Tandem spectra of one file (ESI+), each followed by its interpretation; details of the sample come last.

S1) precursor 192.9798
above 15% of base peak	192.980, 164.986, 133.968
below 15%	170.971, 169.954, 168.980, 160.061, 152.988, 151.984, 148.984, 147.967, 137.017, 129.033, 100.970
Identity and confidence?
Likely inorganic or metal-containing ion. (p = 0.65). tR 0.8 min.

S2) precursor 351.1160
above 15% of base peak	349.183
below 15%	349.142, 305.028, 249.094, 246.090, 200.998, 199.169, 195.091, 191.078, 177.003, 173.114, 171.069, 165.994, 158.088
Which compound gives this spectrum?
Tentative composition C14H20N2NaO7+. Another ion of the same compound would help confirm this. Much of the strong signal is not assigned to this ion. tR 2.3 min.

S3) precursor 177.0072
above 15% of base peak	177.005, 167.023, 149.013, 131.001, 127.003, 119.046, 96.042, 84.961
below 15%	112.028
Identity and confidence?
Likely metal adduct ion. (p = 0.97). tR 1.7 min.

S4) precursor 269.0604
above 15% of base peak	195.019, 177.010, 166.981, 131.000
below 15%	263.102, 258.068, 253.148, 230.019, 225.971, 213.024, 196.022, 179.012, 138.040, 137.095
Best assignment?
Likely metal adduct ion. (p = 0.63). tR 0.9 min.

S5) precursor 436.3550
above 15% of base peak	98.985 [H4O4P+]
below 15%	418.286, 351.004, 296.220, 293.255, 268.972, 158.121, 116.995, 99.119, 87.043
Which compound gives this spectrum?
Tentative composition C23H51NO4P+. (p = 0.71). tR 10.2 min.

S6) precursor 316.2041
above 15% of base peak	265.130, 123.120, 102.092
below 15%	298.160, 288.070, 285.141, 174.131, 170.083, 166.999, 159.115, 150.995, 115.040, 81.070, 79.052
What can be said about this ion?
Low-mass fragments fit 102.092 C5H12NO+, 81.070 C6H9+. tR 2.4 min.

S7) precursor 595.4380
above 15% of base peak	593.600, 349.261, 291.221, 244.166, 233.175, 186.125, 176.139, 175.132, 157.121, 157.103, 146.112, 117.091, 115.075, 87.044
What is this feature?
Low-mass fragments fit 117.091 C6H13O2+, 115.075 C6H11O2+, 87.044 C4H7O2+. tR 9.3 min.

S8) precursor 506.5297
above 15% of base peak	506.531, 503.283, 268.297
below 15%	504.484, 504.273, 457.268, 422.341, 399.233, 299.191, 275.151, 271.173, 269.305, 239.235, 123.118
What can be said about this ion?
Tentative composition C34H68NO+. tR 9.6 min.

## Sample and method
Species: Homo sapiens
Acquired on: maXis impact HD
Study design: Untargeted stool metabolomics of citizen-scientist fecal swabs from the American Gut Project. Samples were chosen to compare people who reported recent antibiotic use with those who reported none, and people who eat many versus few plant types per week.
Material: stool (fecal swab)
Method: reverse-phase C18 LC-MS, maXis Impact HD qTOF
Extract: 90% ethanol-water
Data set: American Gut Phase 1 - Metabolomics
